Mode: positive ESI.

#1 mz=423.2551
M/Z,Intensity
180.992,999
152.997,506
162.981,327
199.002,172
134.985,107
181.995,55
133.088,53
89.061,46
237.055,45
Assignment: Ion formula probably C20H40O7P+. A better scan would help confirm this. Estimated probability 0.66. Elutes at 7.6 min.
Candidates for C20H39O7P [M+H]+, with the chance of each: dibutyl 2-dibutoxyphosphorylbutanedioate, CCCCOC(=O)CC(C(=O)OCCCC)P(=O)(OCCCC)OCCCC (33%); other (67%)

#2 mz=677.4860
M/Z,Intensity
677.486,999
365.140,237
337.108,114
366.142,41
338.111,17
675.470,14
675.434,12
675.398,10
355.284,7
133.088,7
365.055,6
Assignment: Ion formula probably C34H70NaO11+. Another ion of the same compound would help confirm this. Elutes at 7.7 min.

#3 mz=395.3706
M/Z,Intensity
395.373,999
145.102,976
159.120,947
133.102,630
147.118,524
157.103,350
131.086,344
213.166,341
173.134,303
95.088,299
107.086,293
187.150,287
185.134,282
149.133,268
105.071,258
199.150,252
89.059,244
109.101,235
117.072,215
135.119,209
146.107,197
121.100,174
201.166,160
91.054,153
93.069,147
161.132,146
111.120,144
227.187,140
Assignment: By mass alone: 135.119 C10H15+, 107.086 C8H11+, 89.059 C4H9O2+. Elutes at 7.8 min.

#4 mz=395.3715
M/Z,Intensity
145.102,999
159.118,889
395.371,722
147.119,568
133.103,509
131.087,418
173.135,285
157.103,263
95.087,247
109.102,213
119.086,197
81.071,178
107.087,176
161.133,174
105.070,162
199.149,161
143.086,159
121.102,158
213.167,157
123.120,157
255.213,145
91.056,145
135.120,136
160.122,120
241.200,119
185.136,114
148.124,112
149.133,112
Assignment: Ion formula probably C29H47+. A better scan would help confirm this. Estimated probability 0.80. Elutes at 7.9 min.

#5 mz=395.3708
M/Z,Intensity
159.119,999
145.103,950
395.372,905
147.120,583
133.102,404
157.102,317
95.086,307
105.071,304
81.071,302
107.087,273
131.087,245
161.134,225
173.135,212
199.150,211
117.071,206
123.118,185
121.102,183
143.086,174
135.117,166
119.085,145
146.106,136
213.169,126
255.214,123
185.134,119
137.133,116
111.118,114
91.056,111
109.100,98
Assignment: Ion C29H47+, likely [M+H-2H2O]+ of C29H50O2; structure open. Likely class: Steroids and steroid derivatives. Estimated probability 0.90. Elutes at 7.9 min.

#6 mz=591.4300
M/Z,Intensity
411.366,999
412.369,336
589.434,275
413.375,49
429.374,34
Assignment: Precursor loses C6H12O6 to 411.366. Ion C35H59O7+, likely [M+H]+ of C35H58O7; structure open. A better scan would help confirm this. Estimated probability 0.84. Elutes at 8.0 min.
Candidates for C35H58O7 [M+H]+, with the chance of each: CCC(CCC(C)C1CCC2C3C(=O)C=C4CC(OC5OC(CO)C(O)C(O)C5O)CCC4(C)C3CCC12C)C(C)C (38%); other (62%)

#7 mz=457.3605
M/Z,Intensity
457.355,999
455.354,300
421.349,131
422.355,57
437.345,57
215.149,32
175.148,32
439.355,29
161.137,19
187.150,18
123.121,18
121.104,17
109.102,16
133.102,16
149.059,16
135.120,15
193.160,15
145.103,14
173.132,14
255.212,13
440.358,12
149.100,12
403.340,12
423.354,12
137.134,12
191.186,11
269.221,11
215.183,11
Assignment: Ion formula probably C30H47O3+. The selected precursor is its M+2 isotope peak. Estimated probability 0.67. Elutes at 8.1 min.

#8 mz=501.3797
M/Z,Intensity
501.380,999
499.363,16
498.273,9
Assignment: Ion formula probably C26H54NaO7+. Another ion of the same compound would help confirm this. Elutes at 8.1 min.

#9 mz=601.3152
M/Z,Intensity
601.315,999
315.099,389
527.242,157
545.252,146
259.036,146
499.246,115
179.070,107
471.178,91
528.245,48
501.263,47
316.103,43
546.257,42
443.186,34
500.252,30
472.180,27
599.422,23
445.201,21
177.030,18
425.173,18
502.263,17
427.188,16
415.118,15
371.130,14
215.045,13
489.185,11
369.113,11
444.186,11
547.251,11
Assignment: Precursor loses C4H8 to 545.252. Ion C28H51NaO10P+, likely [M+Na]+ of C28H51O10P; structure open. A better scan would help confirm this. Estimated probability 0.77. Elutes at 8.2 min.

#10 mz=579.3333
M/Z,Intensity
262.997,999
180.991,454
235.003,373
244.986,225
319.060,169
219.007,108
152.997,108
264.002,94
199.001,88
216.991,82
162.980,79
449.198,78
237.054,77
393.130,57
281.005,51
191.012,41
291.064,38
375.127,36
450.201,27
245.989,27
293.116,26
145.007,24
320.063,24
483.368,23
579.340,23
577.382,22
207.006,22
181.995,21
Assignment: Ion formula probably C28H52O10P+. A better scan would help confirm this. Elutes at 8.2 min.

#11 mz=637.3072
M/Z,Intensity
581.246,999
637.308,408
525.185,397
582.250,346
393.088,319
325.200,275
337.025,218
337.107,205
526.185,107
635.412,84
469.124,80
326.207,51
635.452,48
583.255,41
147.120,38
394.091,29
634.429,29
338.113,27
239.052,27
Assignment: Precursor loses C4H8 to 581.246. Tentative formulas, best first: C29H49O15+, score 0.31. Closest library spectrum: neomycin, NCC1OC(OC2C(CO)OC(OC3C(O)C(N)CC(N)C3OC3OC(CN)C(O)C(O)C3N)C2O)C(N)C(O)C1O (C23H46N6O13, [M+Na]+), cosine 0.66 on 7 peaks; too weak to name it. Elutes at 8.2 min.

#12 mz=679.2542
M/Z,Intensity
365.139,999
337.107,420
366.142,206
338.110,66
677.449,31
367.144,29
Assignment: Tentative formulas, best first: C40H39O10+, score 0.15. Elutes at 8.5 min.

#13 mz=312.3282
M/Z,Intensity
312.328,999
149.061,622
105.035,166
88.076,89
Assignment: Ion formula C20H42NO+; adduct and structure open. A better scan would help confirm this. Elutes at 8.8 min.

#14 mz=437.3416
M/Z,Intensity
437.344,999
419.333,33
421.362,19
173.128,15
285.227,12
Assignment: Precursor loses H2O to 419.333. Ion formula C30H45O2+; adduct and structure open. A better scan would help confirm this. Elutes at 8.9 min.

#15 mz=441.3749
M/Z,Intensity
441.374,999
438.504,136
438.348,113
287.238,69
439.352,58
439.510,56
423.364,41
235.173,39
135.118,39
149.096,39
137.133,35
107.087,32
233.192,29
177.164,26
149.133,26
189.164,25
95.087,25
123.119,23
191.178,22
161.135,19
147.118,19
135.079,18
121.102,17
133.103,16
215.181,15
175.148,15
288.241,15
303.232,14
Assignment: Precursor loses H2O to 423.364. Ion C30H49O2+, likely [M+H]+ of C30H48O2; structure open. Estimated probability 0.92. Elutes at 8.9 min.

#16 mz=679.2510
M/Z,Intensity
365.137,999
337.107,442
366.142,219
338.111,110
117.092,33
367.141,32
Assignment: Tentative formulas, best first: C29H43O18+, score 0.10. Elutes at 9.0 min.

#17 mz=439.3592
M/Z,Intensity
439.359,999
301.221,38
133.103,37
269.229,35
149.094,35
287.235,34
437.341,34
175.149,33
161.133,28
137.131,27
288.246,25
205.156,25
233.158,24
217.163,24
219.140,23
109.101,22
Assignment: Ion formula C30H47O2+; adduct and structure open. A better scan would help confirm this. Estimated probability 0.97. Elutes at 9.1 min.

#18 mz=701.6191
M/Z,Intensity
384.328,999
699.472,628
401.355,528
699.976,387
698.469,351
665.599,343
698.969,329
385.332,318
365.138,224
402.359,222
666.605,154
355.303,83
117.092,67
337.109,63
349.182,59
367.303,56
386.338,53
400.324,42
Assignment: Precursor loses 2 H2O to 665.599. Peaks explained: 665.599 C44H77N2O2+, 401.355 C26H45N2O+, 384.328 C26H42NO+. Ion formula probably C44H81N2O4+. Estimated probability 0.64. Elutes at 9.1 min.
Candidates for C44H80N2O4 [M+H]+, with the chance of each: CCCCCCC(O)CCCCCCCCCCC(=O)NCc1cccc(CNC(=O)CCCCCCCCCCC(O)CCCCCC)c1 (30%); CCCCCCC(O)CCCCCCCCCCC(=O)NCc1ccc(CNC(=O)CCCCCCCCCCC(O)CCCCCC)cc1 (4%); other (66%)

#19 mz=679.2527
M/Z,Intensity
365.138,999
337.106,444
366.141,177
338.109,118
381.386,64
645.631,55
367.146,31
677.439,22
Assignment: Tentative formulas, best first: C40H39O10+, score 0.35. Elutes at 9.2 min.

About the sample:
Species: Homo sapiens
Instrument: maXis
Preparation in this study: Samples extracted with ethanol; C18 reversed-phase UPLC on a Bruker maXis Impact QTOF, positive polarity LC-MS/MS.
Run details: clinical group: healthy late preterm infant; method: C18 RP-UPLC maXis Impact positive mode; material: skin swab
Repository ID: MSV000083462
